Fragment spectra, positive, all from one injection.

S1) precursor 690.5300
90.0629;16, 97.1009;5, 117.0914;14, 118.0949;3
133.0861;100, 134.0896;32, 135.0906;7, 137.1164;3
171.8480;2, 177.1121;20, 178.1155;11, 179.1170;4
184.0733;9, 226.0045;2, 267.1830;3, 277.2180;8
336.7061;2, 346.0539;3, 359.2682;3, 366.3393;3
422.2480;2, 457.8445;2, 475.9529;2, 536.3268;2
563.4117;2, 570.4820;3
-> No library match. No confident formula. Fragments with one fitting formula: 117.0914 C6H13O2+, 97.1009 C7H13+. Eluted at 1051 s.

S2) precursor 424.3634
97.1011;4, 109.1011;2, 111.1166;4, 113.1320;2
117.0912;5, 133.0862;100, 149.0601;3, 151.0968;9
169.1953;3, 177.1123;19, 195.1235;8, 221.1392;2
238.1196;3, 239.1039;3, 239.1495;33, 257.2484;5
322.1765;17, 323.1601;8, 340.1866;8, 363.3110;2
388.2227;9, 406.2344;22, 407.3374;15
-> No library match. No confident formula. Fragments with one fitting formula: 133.0862 C6H13O3+. Often a marker: 133.0862 (polyethylene glycol unit); isomers are possible. Eluted at 1062 s.

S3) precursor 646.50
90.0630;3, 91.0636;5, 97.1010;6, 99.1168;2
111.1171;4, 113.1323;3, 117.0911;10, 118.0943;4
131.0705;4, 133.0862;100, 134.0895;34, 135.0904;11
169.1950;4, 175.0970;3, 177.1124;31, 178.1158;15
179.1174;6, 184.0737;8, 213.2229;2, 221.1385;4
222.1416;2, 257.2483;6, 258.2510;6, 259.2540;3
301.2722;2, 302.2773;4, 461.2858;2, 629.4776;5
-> Ion formula probably C32H70NO11+. What was isolated is the M+2 isotope of that ion. Confidence 0.53. Eluted at 1063 s.

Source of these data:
Organism: Homo sapiens
Instrument: LTQ Orbitrap Velos
Study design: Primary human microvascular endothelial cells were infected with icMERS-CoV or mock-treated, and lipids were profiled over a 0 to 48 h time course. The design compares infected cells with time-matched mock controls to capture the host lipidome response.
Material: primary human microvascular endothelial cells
Treatment: mock infection
Extract: MPLEx chloroform phase (lipids)
Method: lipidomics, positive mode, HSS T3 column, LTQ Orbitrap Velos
Time: 36 h
Study: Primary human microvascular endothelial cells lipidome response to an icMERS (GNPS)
